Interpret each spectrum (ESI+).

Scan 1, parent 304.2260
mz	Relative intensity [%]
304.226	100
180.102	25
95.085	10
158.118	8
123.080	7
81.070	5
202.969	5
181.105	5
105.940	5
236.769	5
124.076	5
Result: Best ion formula, uncertain: C19H30NO2+. This scan alone may not settle the call. RT 3.9 min.
Peak assignments: m/z 81.070 C6H9+; m/z 95.085 C7H11+; m/z 123.080 C8H11O+; m/z 124.076 C7H10NO+; m/z 158.118 C8H16NO2+; m/z 180.102 C10H14NO2+; m/z 304.226 precursor

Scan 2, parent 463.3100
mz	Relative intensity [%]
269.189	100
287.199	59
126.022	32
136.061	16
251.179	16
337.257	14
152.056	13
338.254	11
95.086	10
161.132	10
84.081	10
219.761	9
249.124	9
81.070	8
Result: Low-mass fragments fit 161.132 C12H17+, 95.086 C7H11+, 84.081 C5H10N+, 81.070 C6H9+. No confident formula. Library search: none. RT 3.9 min.

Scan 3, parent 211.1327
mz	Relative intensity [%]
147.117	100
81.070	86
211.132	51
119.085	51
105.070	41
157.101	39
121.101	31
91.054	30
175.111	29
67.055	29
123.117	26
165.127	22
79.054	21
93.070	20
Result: A weak lead: FA 12:2;O2, C12H20O4, [M+H-H2O]+. RT 4.0 min.
Peak assignments: m/z 67.055 C5H7+; m/z 79.054 C6H7+; m/z 81.070 C6H9+; m/z 91.054 C7H7+; m/z 93.070 C7H9+; m/z 105.070 C8H9+; m/z 119.085 C9H11+ (C3H8O3 lost); m/z 121.101 C9H13+ (C3H6O3 lost); m/z 123.117 C9H15+ (C3H4O3 lost); m/z 147.117 C11H15+ (CH2O2 + H2O lost); m/z 157.101 C12H13+ (3 H2O lost); m/z 165.127 C11H17O+ (CH2O2 lost); m/z 175.111 C12H15O+ (2 H2O lost); m/z 211.132 precursor

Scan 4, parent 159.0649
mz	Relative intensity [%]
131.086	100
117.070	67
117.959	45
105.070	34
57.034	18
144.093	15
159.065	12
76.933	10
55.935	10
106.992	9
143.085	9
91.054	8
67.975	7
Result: Best ion formula, uncertain: C7H11O4+. This scan alone may not settle the call. RT 4.2 min.

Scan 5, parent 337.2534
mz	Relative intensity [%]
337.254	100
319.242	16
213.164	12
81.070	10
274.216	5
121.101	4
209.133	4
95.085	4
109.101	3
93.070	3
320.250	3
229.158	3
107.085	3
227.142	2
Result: Ranked ion formulas (unconfirmed): C24H33O+ (score 0.89, explains 88%). If C24H33O+: peaks explained: 319.242 C24H31+, 229.158 C16H21O+, 227.142 C16H19O+, 213.164 C16H21+, 209.133 C16H17+, 121.101 C9H13+, 109.101 C8H13+, 107.085 C8H11+, 95.085 C7H11+, 93.070 C7H9+, 81.070 C6H9+. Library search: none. RT 4.0 min.

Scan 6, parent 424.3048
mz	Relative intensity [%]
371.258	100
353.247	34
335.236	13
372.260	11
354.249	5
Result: Likely 3-Dehydrocholic acid, CC(CCC(=O)O)C1CCC2C3C(O)CC4CC(=O)CCC4(C)C3CC(O)C12C or a close isomer (C24H38O5, [M+NH4]+). Class: Steroids and steroid derivatives. RT 4.2 min.
Candidates for C24H38O5 [M+NH4]+, with the chance of each: 39% 3-Dehydrocholic acid, CC(CCC(=O)O)C1CCC2C3C(O)CC4CC(=O)CCC4(C)C3CC(O)C12C; 61% not listed
Peak assignments: m/z 335.236 C24H31O+ (H11NO4 lost); m/z 353.247 C24H33O2+ (H9NO3 lost); m/z 371.258 C24H35O3+ (2 H2O + NH3 lost)

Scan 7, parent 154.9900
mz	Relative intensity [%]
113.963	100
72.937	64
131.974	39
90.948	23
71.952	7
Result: Likely inorganic or metal-containing ion. RT 4.2 min.

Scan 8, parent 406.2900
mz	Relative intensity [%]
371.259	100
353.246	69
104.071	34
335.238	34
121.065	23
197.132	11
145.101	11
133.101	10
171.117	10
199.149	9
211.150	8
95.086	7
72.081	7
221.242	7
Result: Low-mass fragments fit 171.117 C13H15+, 145.101 C11H13+, 133.101 C10H13+, 121.065 C8H9O+, 104.071 C4H10NO2+, 95.086 C7H11+, 72.081 C4H10N+. No confident formula. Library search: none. RT 4.2 min.

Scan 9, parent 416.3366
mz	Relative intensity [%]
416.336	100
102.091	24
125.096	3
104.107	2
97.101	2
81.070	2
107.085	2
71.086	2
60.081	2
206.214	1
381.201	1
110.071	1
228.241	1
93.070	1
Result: Best ion formula, uncertain: C23H46NO5+. RT 4.0 min.
Peak assignments: m/z 60.081 C3H10N+; m/z 71.086 C5H11+; m/z 81.070 C6H9+; m/z 93.070 C7H9+; m/z 97.101 C7H13+; m/z 102.091 C5H12NO+; m/z 104.107 C5H14NO+; m/z 107.085 C8H11+; m/z 125.096 C8H13O+; m/z 416.336 precursor

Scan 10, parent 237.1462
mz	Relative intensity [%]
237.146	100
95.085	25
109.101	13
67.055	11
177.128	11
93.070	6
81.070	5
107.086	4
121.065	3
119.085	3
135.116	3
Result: Best ion formula, uncertain: C12H22NaO3+. This spectrum alone may not be enough to confirm it. RT 4.1 min.
Peak assignments: m/z 67.055 C5H7+; m/z 81.070 C6H9+; m/z 93.070 C7H9+; m/z 95.085 C7H11+; m/z 107.086 C8H11+; m/z 109.101 C8H13+; m/z 119.085 C9H11+; m/z 121.065 C8H9O+; m/z 135.116 C10H15+; m/z 177.128 C12H17O+ (H5NaO2 lost); m/z 237.146 precursor

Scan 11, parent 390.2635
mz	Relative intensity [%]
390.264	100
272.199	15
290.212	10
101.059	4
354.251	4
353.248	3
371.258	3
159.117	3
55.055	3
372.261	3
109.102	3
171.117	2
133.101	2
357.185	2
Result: Best ion formula, uncertain: C23H36NO4+. RT 4.2 min.
Peak assignments: m/z 55.055 C4H7+; m/z 101.059 C5H9O2+; m/z 109.102 C8H13+; m/z 133.101 C10H13+; m/z 159.117 C12H15+; m/z 171.117 C13H15+; m/z 290.212 C18H28NO2+; m/z 390.264 precursor

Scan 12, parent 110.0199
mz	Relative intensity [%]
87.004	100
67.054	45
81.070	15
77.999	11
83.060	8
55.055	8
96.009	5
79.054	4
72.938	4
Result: No confident formula. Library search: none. RT 3.9 min.

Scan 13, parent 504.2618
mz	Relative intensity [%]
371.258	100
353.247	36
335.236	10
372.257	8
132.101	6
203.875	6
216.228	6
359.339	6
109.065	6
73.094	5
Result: The ion is C24H42NO8S+. This scan alone may not settle the call. RT 4.2 min.

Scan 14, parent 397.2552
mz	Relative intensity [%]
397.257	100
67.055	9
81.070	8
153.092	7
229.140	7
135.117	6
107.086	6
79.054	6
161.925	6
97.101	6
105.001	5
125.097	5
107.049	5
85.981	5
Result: Best ion formula, uncertain: C20H38NaO6+. This ion alone may not settle the call. RT 4.2 min.
Peak assignments: m/z 67.055 C5H7+; m/z 79.054 C6H7+; m/z 81.070 C6H9+; m/z 97.101 C7H13+; m/z 107.049 C7H7O+; m/z 107.086 C8H11+; m/z 125.097 C8H13O+; m/z 135.117 C10H15+; m/z 229.140 C10H22NaO4+; m/z 397.257 precursor

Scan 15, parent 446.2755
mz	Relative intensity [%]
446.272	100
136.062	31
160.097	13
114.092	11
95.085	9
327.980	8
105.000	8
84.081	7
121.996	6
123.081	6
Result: Low-mass fragments fit 160.097 C7H14NO3+, 136.062 C5H6N5+, 123.081 C8H11O+, 114.092 C6H12NO+, 95.085 C7H11+, 84.081 C5H10N+. Often a marker: 136.062 (protonated adenine), 84.081 (lysine or pipecolate immonium); isomers are possible. Ranked ion formulas (unconfirmed): C23H36N5O4+ (score 0.08, explains 71%). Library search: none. RT 4.1 min.

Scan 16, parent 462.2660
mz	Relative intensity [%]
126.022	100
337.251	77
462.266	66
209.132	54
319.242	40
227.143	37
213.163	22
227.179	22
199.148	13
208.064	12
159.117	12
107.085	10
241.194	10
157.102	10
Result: Best ion formula, uncertain: C26H40NO4S+. RT 4.1 min.
Peak assignments: m/z 107.085 C8H11+; m/z 126.022 C2H8NO3S+; m/z 157.102 C12H13+; m/z 159.117 C12H15+; m/z 199.148 C15H19+; m/z 208.064 C7H14NO4S+; m/z 209.132 C16H17+; m/z 213.163 C16H21+; m/z 227.143 C16H19O+; m/z 227.179 C17H23+; m/z 241.194 C18H25+; m/z 319.242 C24H31+; m/z 337.251 C24H33O+; m/z 462.266 precursor

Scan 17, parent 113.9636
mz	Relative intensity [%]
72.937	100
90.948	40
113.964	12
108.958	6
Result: Reads as iron adduct ion (FeC2H4NO+). RT 3.9 min.

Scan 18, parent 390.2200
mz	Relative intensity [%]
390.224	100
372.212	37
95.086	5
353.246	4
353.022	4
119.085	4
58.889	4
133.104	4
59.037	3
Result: Low-mass fragments fit 119.085 C9H11+, 95.086 C7H11+. No confident formula. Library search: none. RT 4.2 min.

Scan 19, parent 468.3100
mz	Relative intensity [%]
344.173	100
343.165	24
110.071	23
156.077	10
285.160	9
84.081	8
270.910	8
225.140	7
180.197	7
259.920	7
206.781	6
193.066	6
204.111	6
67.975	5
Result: Best ion formula, uncertain: C29H42NO4+. This scan alone may not settle the call. Some main peaks are unassigned, so the spectrum may be mixed. RT 3.8 min.

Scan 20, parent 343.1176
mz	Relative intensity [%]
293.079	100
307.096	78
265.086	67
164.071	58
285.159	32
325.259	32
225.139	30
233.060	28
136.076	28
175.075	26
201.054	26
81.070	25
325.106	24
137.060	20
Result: Precursor loses H2O to 325.106, 2 H2O to 307.096. Low-mass fragments fit 137.060 C8H9O2+, 136.076 C8H10NO+, 81.070 C6H9+. Often a marker: 136.076 (tyrosine immonium); isomers are possible. No confident formula. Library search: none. RT 3.8 min.

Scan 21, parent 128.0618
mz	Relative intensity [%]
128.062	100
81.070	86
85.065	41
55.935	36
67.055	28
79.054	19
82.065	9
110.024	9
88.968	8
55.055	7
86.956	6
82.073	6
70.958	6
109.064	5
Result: Likely inorganic or metal-containing ion. This scan alone may not settle the call. RT 4.0 min.

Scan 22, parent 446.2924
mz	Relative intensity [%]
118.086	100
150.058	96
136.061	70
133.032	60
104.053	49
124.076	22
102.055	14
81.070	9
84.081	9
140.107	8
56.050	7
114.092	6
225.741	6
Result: C23H44NO5S+; most likely C23H43NO5S as [M+H]+. No structure assigned. This scan alone may not settle the call. RT 4.0 min.
Peak assignments: m/z 56.050 C3H6N+; m/z 81.070 C6H9+; m/z 84.081 C5H10N+; m/z 102.055 C4H8NO2+; m/z 104.053 C4H10NS+; m/z 114.092 C6H12NO+; m/z 118.086 C5H12NO2+; m/z 124.076 C7H10NO+; m/z 133.032 C5H9O2S+; m/z 140.107 C8H14NO+; m/z 150.058 C5H12NO2S+

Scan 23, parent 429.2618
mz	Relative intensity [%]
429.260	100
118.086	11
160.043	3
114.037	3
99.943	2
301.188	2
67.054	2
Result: Best ion formula, uncertain: C24H38NaO5+. This scan alone may not settle the call. RT 4.2 min.

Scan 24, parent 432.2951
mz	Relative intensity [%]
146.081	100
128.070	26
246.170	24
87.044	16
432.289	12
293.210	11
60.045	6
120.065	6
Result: Best ion formula, uncertain: C22H42NO7+. This scan alone may not settle the call. RT 3.9 min.
Peak assignments: m/z 60.045 C2H6NO+; m/z 87.044 C4H7O2+; m/z 120.065 C4H10NO3+; m/z 128.070 C6H10NO2+; m/z 146.081 C6H12NO3+; m/z 246.170 C12H24NO4+

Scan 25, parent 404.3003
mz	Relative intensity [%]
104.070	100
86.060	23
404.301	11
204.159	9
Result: A weak lead: CAR 14:0;O2, C21H41NO6, [M+H]+. This scan alone may not settle the call. RT 4.2 min.
Peak assignments: m/z 86.060 C4H8NO+; m/z 104.070 C4H10NO2+; m/z 204.159 C10H22NO3+; m/z 404.301 precursor

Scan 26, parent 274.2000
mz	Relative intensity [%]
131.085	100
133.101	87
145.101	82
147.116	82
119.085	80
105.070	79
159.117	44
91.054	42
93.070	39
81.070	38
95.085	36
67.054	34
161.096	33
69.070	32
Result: Best ion formula, uncertain: C14H28NO4+. RT 4.1 min.
Peak assignments: m/z 67.054 C5H7+; m/z 69.070 C5H9+; m/z 81.070 C6H9+; m/z 91.054 C7H7+; m/z 93.070 C7H9+; m/z 95.085 C7H11+; m/z 105.070 C8H9+; m/z 119.085 C9H11+; m/z 131.085 C10H11+; m/z 133.101 C10H13+; m/z 145.101 C11H13+; m/z 147.116 C11H15+; m/z 159.117 C12H15+; m/z 161.096 C11H13O+

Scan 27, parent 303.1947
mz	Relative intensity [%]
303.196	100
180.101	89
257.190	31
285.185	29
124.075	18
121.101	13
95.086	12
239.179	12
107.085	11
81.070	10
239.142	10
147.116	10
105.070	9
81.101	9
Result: The ion is C19H27O3+. This scan alone may not settle the call. RT 3.9 min.
Peak assignments: m/z 81.070 C6H9+; m/z 95.086 C7H11+; m/z 105.070 C8H9+; m/z 107.085 C8H11+; m/z 121.101 C9H13+; m/z 147.116 C11H15+; m/z 239.142 C17H19O+ (C2H8O2 lost); m/z 239.179 C18H23+ (CH2O2 + H2O lost); m/z 257.190 C18H25O+ (CH2O2 lost); m/z 285.185 C19H25O2+ (H2O lost); m/z 303.196 precursor

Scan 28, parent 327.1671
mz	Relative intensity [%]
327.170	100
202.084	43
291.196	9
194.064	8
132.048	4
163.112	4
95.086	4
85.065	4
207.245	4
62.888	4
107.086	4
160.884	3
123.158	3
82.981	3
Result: Low-mass fragments fit 163.112 C11H15O+, 107.086 C8H11+, 95.086 C7H11+. No confident formula. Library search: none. RT 3.9 min.

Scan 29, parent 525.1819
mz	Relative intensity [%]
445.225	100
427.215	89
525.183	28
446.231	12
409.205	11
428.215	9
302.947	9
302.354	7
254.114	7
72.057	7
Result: Precursor loses SO3 to 445.225. Ranked ion formulas (unconfirmed): C22H37O10S2+ (score 0.12, explains 77%). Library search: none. RT 4.2 min.

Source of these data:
Sample origin: Mus musculus
Instrument: Q Exactive
Run details: extract: methanol-water (1:1); method: C18 reverse phase, positive mode, Q Exactive; strain: C57BL/6N; treatment: MV; latitude and longitude as deposited: 42.06 N, 87.67 W; time: necropsy; sleep: sleep deprivation; material: stool
Title: ONR Primary - Stool
Tags: sleep, GNPS, ONR, Stool, Metabolomics
MassIVE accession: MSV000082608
